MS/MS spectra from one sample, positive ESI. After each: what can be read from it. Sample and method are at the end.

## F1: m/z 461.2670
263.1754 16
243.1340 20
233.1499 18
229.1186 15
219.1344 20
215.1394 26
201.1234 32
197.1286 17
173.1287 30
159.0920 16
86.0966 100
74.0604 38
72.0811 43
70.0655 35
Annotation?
Low-mass fragments fit 159.0920 C10H11N2+, 86.0966 C5H12N+, 74.0604 C3H8NO+, 72.0811 C4H10N+, 70.0655 C4H8N+. Observed at 126 s.

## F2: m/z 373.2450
355.2343 18 C17H31N4O4+ loss of H2O
242.1500 10 C11H20N3O3+
224.1397 16 C11H18N3O2+
214.1552 23 C10H20N3O2+
197.1288 37 C10H17N2O2+
196.1446 50 C10H18N3O+
171.1129 10 C8H15N2O2+
143.1181 14 C7H15N2O+
132.1020 60 C6H14NO2+
129.0660 20 C5H9N2O2+
86.0966 100 C5H12N+
84.0446 14 C4H6NO+
72.0811 11 C4H10N+
70.0655 13 C4H8N+
What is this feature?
[M+H]+ of C17H32N4O5; a weak lead is Gln-Leu-Ile, CCC(C)C(NC(=O)C(CC(C)C)NC(=O)C(N)CCC(N)=O)C(=O)O or something close to it. (p = 0.52). Observed at 123 s.
Possible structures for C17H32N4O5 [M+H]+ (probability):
- Gln-Ile-Leu, CCC(C)C(NC(=O)C(N)CCC(N)=O)C(=O)NC(CC(C)C)C(=O)O: 8%
- Gln-Leu-Ile, CCC(C)C(NC(=O)C(CC(C)C)NC(=O)C(N)CCC(N)=O)C(=O)O: 5%
- Gln-Leu-Leu, CC(C)CC(NC(=O)C(CC(C)C)NC(=O)C(N)CCC(N)=O)C(=O)O: 5%
- something else: 82%

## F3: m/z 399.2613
230.1584 9
229.1549 69 C11H21N2O3+
221.1287 9 C12H17N2O2+
215.1395 29 C10H19N2O3+
191.1180 17 C11H15N2O+
169.0974 9 C8H13N2O2+
143.1180 13 C7H15N2O+
141.1024 8 C7H13N2O+
120.0809 38
116.0707 9 C5H10NO2+
86.0966 36 C5H12N+
84.0810 11 C5H10N+
72.0811 23 C4H10N+
70.0655 100 C4H8N+
Identity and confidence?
[M+H]+ of C19H34N4O5; a weak lead is CCC(C)C(NC(=O)C1CCCN1C(=O)C(NC(=O)C(C)N)C(C)C)C(=O)O or something close to it. Class: Polypeptides. (p = 0.52). Observed at 128 s.
Possible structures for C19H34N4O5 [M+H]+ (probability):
- CCC(C)C(NC(=O)C1CCCN1C(=O)C(NC(=O)C(C)N)C(C)C)C(=O)O: 12%
- CCC(C)C(NC(=O)C1CCCN1C(=O)C(C)NC(=O)C(N)C(C)C)C(=O)O (in silico): 4%
- something else: 84%

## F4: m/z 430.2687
242.1500 11 C11H20N3O3+
231.1708 9 C11H23N2O3+
229.1551 27 C11H21N2O3+
201.0872 12 C8H13N2O4+
173.0924 9 C7H13N2O3+
129.1022 6 C6H13N2O+
116.0707 7 C5H10NO2+
102.0551 6 C4H8NO2+
101.0711 9 C4H9N2O+
86.0966 100 C5H12N+
84.0809 9 C5H10N+
84.0446 7 C4H6NO+
72.0811 38 C4H10N+
70.0655 43 C4H8N+
What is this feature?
Best ion formula, uncertain: C19H36N5O6+. This scan alone may not settle the call. (p = 0.71). Observed at 120 s.

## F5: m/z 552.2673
279.1325 12
136.0759 48 C8H10NO+
129.1022 12 C6H13N2O+
120.0809 33
116.0707 23 C5H10NO2+
110.0714 22 C5H8N3+
102.0551 14 C4H8NO2+
101.0711 10 C4H9N2O+
86.0966 100 C5H12N+
84.0810 29 C5H10N+
84.0446 24 C4H6NO+
74.0604 12 C3H8NO+
72.0811 56 C4H10N+
70.0655 82 C4H8N+
What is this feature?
Best ion formula, uncertain: C23H39N5NaO9+. This ion alone may not settle the call. (p = 0.64). Observed at 117 s.

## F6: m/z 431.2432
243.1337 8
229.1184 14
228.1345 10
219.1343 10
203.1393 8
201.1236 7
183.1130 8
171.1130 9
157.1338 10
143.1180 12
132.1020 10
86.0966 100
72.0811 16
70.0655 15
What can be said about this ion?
Low-mass fragments fit 86.0966 C5H12N+, 72.0811 C4H10N+, 70.0655 C4H8N+. Observed at 125 s.

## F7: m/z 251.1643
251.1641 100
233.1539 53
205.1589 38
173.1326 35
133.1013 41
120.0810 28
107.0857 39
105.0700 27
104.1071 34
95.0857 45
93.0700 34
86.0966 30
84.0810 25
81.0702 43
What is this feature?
Neutral losses: H2O to 233.1539, CH2O2 to 205.1589. Low-mass fragments fit 173.1326 C13H17+, 133.1013 C10H13+, 107.0857 C8H11+, 105.0700 C8H9+, 104.1071 C5H14NO+, 95.0857 C7H11+, 93.0700 C7H9+, 86.0966 C5H12N+, 84.0810 C5H10N+, 81.0702 C6H9+. Observed at 122 s.

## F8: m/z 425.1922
390.1743 24
389.1712 100 C20H25N2O6+ loss of 2 H2O
342.1535 23
341.1501 86 C19H21N2O4+ loss of CH8O4
264.1223 49 C14H18NO4+
263.1390 34 C14H19N2O3+
213.1236 21 C10H17N2O3+
198.0917 26 C13H12NO+
136.0759 40 C8H10NO+
132.1020 28 C6H14NO2+
120.0809 45
116.0707 71 C5H10NO2+
86.0966 67 C5H12N+
70.0655 52 C4H8N+
Which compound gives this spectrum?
Likely formula C20H28N2O8 ([M+H]+, ion C20H29N2O8+). Class: Carboxylic acids and derivatives. (p = 0.89). Observed at 119 s.
Possible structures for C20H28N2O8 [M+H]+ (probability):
- O=C(CNC(Cc1ccccc1)C(=O)N1CCCC1C(=O)O)C(O)C(O)C(O)CO (in silico): 12%
- O=C(O)C1CCCN1C(=O)C(Cc1ccccc1)NCC1(O)OC(CO)C(O)C1O (in silico): 4%
- something else: 84%

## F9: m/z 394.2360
280.1369 7
231.1130 8 C13H15N2O2+
230.1289 8 C13H16N3O+
213.1600 19 C11H21N2O2+
186.1686 7
185.1650 57 C10H21N2O+
120.0809 29
118.0864 14 C5H12NO2+
116.0707 7 C5H10NO2+
87.0999 7
86.0966 100 C5H12N+
84.0810 7 C5H10N+
72.0811 49 C4H10N+
70.0655 31 C4H8N+
What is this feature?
Likely formula C20H31N3O5 ([M+H]+, ion C20H32N3O5+). Class: Polypeptides. (p = 0.96). Observed at 118 s.
Possible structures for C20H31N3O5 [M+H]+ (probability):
- Ile-Val-Tyr, CCC(C)C(N)C(=O)NC(C(=O)NC(Cc1ccc(O)cc1)C(=O)O)C(C)C: 6%
- Val-Ile-Tyr, CCC(C)C(NC(=O)C(N)C(C)C)C(=O)NC(Cc1ccc(O)cc1)C(=O)O: 5%
- something else: 89%

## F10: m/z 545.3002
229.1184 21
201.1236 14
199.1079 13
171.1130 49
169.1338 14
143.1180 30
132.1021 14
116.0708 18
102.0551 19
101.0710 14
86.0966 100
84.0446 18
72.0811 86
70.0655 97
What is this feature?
Best ion formula, uncertain: C24H42N5O9+. What was isolated is the M+1 isotope of that ion. (p = 0.53). Observed at 117 s.

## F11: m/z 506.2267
263.1393 19 C14H19N2O3+
261.0907 16
228.1344 17 C10H18N3O3+
201.1238 14 C9H17N2O3+
200.1398 31 C9H18N3O2+
120.0809 22
116.0709 19 C5H10NO2+
104.0530 25 C4H10NS+
102.0551 15 C4H8NO2+
86.0966 100 C5H12N+
84.0810 16 C5H10N+
84.0446 17 C4H6NO+
72.0811 29 C4H10N+
70.0655 81 C4H8N+
Identity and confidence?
Best ion formula, uncertain: C20H36N5O8S+. (p = 0.52). Observed at 127 s.

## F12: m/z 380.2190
263.1395 12 C14H19N2O3+
261.1597 10 C15H21N2O2+
235.1449 40 C13H19N2O2+
234.1683 8
234.1238 22 C12H16N3O2+
233.1653 46 C14H21N2O+
136.0758 61 C8H10NO+
130.0652 8 C9H8N+
121.0843 11
120.0809 100
86.0966 80 C5H12N+
84.0809 9 C5H10N+
72.0811 30 C4H10N+
70.0655 29 C4H8N+
Which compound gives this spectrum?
[M+H]+ of C19H29N3O5; a weak lead is Leu-Phe-Thr, CC(C)CC(N)C(=O)NC(Cc1ccccc1)C(=O)NC(C(=O)O)C(C)O or something close to it. (p = 0.52). Observed at 118 s.
Possible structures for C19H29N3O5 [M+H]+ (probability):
- Ile-Phe-Thr, CCC(C)C(N)C(=O)NC(Cc1ccccc1)C(=O)NC(C(=O)O)C(C)O: 11%
- Leu-Phe-Thr, CC(C)CC(N)C(=O)NC(Cc1ccccc1)C(=O)NC(C(=O)O)C(C)O: 10%
- something else: 79%

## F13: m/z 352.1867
187.1079 25 C8H15N2O3+
166.0865 18 C9H12NO2+
160.1169 7
159.1131 100 C7H15N2O2+
136.0759 36 C8H10NO+
132.1020 6 C6H14NO2+
120.0809 19
114.0915 8 C6H12NO+
87.0555 7 C3H7N2O+
86.0966 23 C5H12N+
84.0810 6 C5H10N+
72.0811 33 C4H10N+
70.0655 9 C4H8N+
60.0449 6 C2H6NO+
What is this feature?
[M+H]+ of C17H25N3O5; a weak lead is Val-Ser-Phe, CC(C)C(N)C(=O)NC(CO)C(=O)NC(Cc1ccccc1)C(=O)O or something close to it. Class: Polypeptides. (p = 0.70). Observed at 125 s.
Possible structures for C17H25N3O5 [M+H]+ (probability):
- Val-Ser-Phe, CC(C)C(N)C(=O)NC(CO)C(=O)NC(Cc1ccccc1)C(=O)O: 70%
- Ser-Val-Phe, CC(C)C(NC(=O)C(N)CO)C(=O)NC(Cc1ccccc1)C(=O)O: 4%
- something else: 26%

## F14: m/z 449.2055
263.1395 33 C14H19N2O3+
261.0905 38 C10H17N2O4S+
201.1236 40 C9H17N2O3+
187.1079 24 C8H15N2O3+
171.1130 31 C8H15N2O2+
167.0817 23 C8H11N2O2+
150.0586 38 C5H12NO2S+
143.1181 80 C7H15N2O+
120.0810 23
104.0530 36 C4H10NS+
102.0551 24 C4H8NO2+
86.0966 100 C5H12N+
72.0812 32 C4H10N+
70.0655 92 C4H8N+
What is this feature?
Best ion formula, uncertain: C18H33N4O7S+. (p = 0.78). Observed at 123 s.

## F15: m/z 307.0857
307.0856 100 C13H15N4O3S+ (precursor)
241.1086 12 C13H13N4O+ loss of H2O2S
204.0441 36 C6H10N3O3S+
184.0065 23 C7H6NO3S+ from *S(=O)(=O)c1ccc(NC=O)cc1
148.0507 8 C7H6N3O+
138.0552 4 C7H8NO2+
136.0394 9 C7H6NO2+
124.0871 31 C6H10N3+ from *Nc1nc(C)cc(C)n1
123.0793 9 C6H9N3+•
120.0809 7
120.0445 7 C7H6NO+ from *c1ccc(NC=O)cc1
93.0337 4 C6H5O+
86.0966 11
70.0655 9 C4H8N+
What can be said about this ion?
[M+H]+ of C13H14N4O3S, probably Cc1cc(C)nc(NS(=O)(=O)c2ccc(NC=O)cc2)n1. Class: Benzene and substituted derivatives. (p = 0.71). Observed at 122 s.
Possible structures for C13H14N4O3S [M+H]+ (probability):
- Cc1cc(C)nc(NS(=O)(=O)c2ccc(NC=O)cc2)n1: 71%
- something else: 29%

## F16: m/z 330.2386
231.1706 6 C11H23N2O3+ loss of C5H9NO
217.1552 6 C10H21N2O3+
214.1635 4
213.1600 33 C11H21N2O2+
186.1686 8
185.1651 74 C10H21N2O+
137.0793 3
136.0759 25 C8H10NO+
120.0809 3
118.0863 3
87.0998 5
86.0966 100 C5H12N+
72.0811 53 C4H10N+
70.0655 6 C4H8N+
What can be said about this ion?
Likely formula C16H31N3O4 ([M+H]+, ion C16H32N3O4+). Class: Polypeptides. (p = 1.00). Observed at 122 s.
Possible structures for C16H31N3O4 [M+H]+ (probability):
- Leu-Val-Val, CC(C)CC(N)C(=O)NC(C(=O)NC(C(=O)O)C(C)C)C(C)C: 11%
- Ile-Val-Val, CCC(C)C(N)C(=O)NC(C(=O)NC(C(=O)O)C(C)C)C(C)C: 5%
- Val-Ile-Val, CCC(C)C(NC(=O)C(N)C(C)C)C(=O)NC(C(=O)O)C(C)C: 5%
- Val-Leu-Val, CC(C)CC(NC(=O)C(N)C(C)C)C(=O)NC(C(=O)O)C(C)C: 3%
- something else: 76%

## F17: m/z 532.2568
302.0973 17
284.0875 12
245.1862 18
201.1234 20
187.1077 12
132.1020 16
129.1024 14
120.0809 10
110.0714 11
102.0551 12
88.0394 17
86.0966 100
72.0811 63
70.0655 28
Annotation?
Low-mass fragments fit 102.0551 C4H8NO2+, 88.0394 C3H6NO2+, 86.0966 C5H12N+, 72.0811 C4H10N+, 70.0655 C4H8N+. Observed at 120 s.

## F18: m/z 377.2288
341.2074 8 C17H29N2O5+ loss of 2 H2O
324.1997 22
323.1967 100 C17H27N2O4+ loss of 3 H2O
295.2015 10 C16H27N2O3+ loss of CH6O4
255.1706 9 C13H23N2O3+
243.0878 11
210.1127 8
200.1283 36 C10H18NO3+
182.1178 11 C10H16NO2+
166.1229 19 C10H16NO+
164.1073 37 C10H14NO+
116.0708 8 C5H10NO2+
86.0966 49 C5H12N+
70.0655 28 C4H8N+
What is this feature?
Likely formula C17H32N2O7 ([M+H]+, ion C17H33N2O7+). (p = 0.89). Observed at 126 s.

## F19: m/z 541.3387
541.3391 55 C30H45N4O5+ (precursor)
377.2552 12 C20H33N4O3+
248.1278 18 C14H18NO3+
191.0704 100 C11H11O3+
151.0754 12 C9H11O2+
136.0758 14 C8H10NO+
129.1387 32 C7H17N2+
120.0809 15
116.0708 13 C5H10NO2+
112.1122 36 C7H14N+
86.0966 38 C5H12N+
84.0810 21 C5H10N+
72.0811 23 C4H10N+
70.0655 59 C4H8N+
Best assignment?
Likely formula C30H44N4O5 ([M+H]+, ion C30H45N4O5+). (p = 0.84). Observed at 125 s.
Possible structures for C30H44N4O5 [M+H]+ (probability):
- COc1ccc(C=CC(=O)NCCCNCCCCNCCCNC(=O)CCc2ccc(O)cc2)cc1OC (in silico): 6%
- COc1ccc(C=CC(=O)NCCCNCCCCN(CCCN)C(=O)CCc2ccc(O)cc2)cc1OC (in silico): 4%
- something else: 90%

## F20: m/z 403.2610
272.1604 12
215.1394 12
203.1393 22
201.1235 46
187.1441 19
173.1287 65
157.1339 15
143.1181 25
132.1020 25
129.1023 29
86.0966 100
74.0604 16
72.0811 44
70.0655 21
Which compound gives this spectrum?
Low-mass fragments fit 86.0966 C5H12N+, 74.0604 C3H8NO+, 72.0811 C4H10N+, 70.0655 C4H8N+. Tentative formulas, best first: C20H39N2O4S+ 0.11. Observed at 121 s.

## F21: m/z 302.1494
286.1266 10
285.1231 51 C16H17N2O3+ loss of NH3
171.1130 8 C8H15N2O2+
170.0602 27 C11H8NO+
160.0955 11
159.0919 100 C10H11N2+
144.0809 16 C10H10N+
143.1180 46 C7H15N2O+
132.0809 21 C9H10N+
130.0652 12 C9H8N+
116.0707 25 C5H10NO2+
114.0551 22 C5H8NO2+
86.0966 29 C5H12N+
70.0655 28 C4H8N+
Which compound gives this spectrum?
[M+H]+ of C16H19N3O3; probably trp-pro, NC(Cc1c[nH]c2ccccc12)C(=O)N1CCCC1C(=O)O or a near isomer. Class: Carboxylic acids and derivatives. (p = 0.80). Observed at 126 s.
Possible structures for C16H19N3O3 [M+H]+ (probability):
- trp-pro, NC(Cc1c[nH]c2ccccc12)C(=O)N1CCCC1C(=O)O: 80%
- something else: 20%

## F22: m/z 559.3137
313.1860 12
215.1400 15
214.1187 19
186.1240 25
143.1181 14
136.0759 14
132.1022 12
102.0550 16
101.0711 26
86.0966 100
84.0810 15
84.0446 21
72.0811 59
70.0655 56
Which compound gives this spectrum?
Low-mass fragments fit 102.0550 C4H8NO2+, 101.0711 C4H9N2O+, 86.0966 C5H12N+, 84.0810 C5H10N+, 84.0446 C4H6NO+, 72.0811 C4H10N+, 70.0655 C4H8N+. Observed at 122 s.

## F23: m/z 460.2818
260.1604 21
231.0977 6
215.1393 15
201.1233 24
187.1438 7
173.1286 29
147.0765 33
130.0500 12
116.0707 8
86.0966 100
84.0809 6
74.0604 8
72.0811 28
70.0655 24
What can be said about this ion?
Low-mass fragments fit 147.0765 C5H11N2O3+, 130.0500 C5H8NO3+, 116.0707 C5H10NO2+, 86.0966 C5H12N+, 84.0809 C5H10N+, 74.0604 C3H8NO+, 72.0811 C4H10N+, 70.0655 C4H8N+. Observed at 117 s.

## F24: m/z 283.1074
283.1074 3 C16H15N2O3+ (precursor)
189.0741 13
188.0707 100 C11H10NO2+ loss of C5H5NO
170.0602 3
147.0636 6
146.0601 58 C9H8NO+
144.0809 9 C10H10N+
118.0651 5 C8H8N+
96.0445 12 C5H6NO+
Identity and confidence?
Best ion formula, uncertain: C16H15N2O3+. This scan alone may not settle the call. (p = 0.89). Observed at 117 s.
Possible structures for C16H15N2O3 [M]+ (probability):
- O=C(O)C(Cc1c[nH]c2ccccc12)[n+]1cccc(O)c1 (in silico): 18%
- something else: 82%

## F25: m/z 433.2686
284.1602 16 C13H22N3O4+
263.1392 12
233.1497 22 C10H21N2O4+
215.1395 26 C10H19N2O3+
201.1235 21 C9H17N2O3+
173.1286 19 C8H17N2O2+
159.1130 29 C7H15N2O2+
132.1021 18 C6H14NO2+
116.0708 11 C5H10NO2+
86.0966 100 C5H12N+
84.0810 11 C5H10N+
74.0604 26 C3H8NO+
72.0811 40 C4H10N+
70.0655 36 C4H8N+
Best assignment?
Likely formula C19H36N4O7 ([M+H]+, ion C19H37N4O7+). (p = 0.80). Observed at 120 s.

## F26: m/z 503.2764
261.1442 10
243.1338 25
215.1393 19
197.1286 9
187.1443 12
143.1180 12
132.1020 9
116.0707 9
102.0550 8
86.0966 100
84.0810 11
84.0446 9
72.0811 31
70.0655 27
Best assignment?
Low-mass fragments fit 116.0707 C5H10NO2+, 102.0550 C4H8NO2+, 86.0966 C5H12N+, 84.0810 C5H10N+, 84.0446 C4H6NO+, 72.0811 C4H10N+, 70.0655 C4H8N+. Tentative formulas, best first: C27H39N2O7+ 0.08. Observed at 126 s.

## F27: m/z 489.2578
259.0962 9 C15H15O4+
247.1286 8 C10H19N2O5+
243.1340 21 C11H19N2O4+
229.1185 12 C10H17N2O4+
215.1395 17 C10H19N2O3+
201.1236 13 C9H17N2O3+
197.1286 10 C10H17N2O2+
132.1020 12 C6H14NO2+
102.0551 12 C4H8NO2+
86.0966 100 C5H12N+
84.0810 8 C5H10N+
84.0446 9 C4H6NO+
72.0811 25 C4H10N+
70.0655 28 C4H8N+
What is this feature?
Likely formula C21H36N4O9 ([M+H]+, ion C21H37N4O9+). Class: Polypeptides. (p = 0.87). Observed at 125 s.

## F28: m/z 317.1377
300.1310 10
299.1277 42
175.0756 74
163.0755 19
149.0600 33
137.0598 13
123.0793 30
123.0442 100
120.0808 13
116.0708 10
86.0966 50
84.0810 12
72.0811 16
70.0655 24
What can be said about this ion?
Neutral losses: H2O to 299.1277. Tentative formulas, best first: C12H22N4O4P+ 0.52. If right, neutral C12H21N4O4P, [M+H]+. If C12H22N4O4P+: fragment formulas: 299.1277 C12H20N4O3P+, 86.0966 C5H12N+, 84.0810 C5H10N+, 72.0811 C4H10N+, 70.0655 C4H8N+. Observed at 127 s.

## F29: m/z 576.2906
344.1458 23 C14H22N3O7+
215.1388 27 C10H19N2O3+
215.1034 40 C9H15N2O4+
201.1235 26 C9H17N2O3+
187.1437 15 C9H19N2O2+
187.1079 91 C8H15N2O3+
173.1286 24 C8H17N2O2+
120.0657 12
102.0551 23 C4H8NO2+
86.0966 100 C5H12N+
84.0446 16 C4H6NO+
74.0604 13 C3H8NO+
72.0811 42 C4H10N+
70.0655 29 C4H8N+
What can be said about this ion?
Likely formula C24H41N5O11 ([M+H]+, ion C24H42N5O11+). This scan alone may not settle the call. (p = 0.90). Observed at 118 s.

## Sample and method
Species: Mus musculus
Instrument: Q Exactive
Material: feces
Strain: C57BL/6N
Method: C18 UHPLC, Q Exactive, positive mode
Title: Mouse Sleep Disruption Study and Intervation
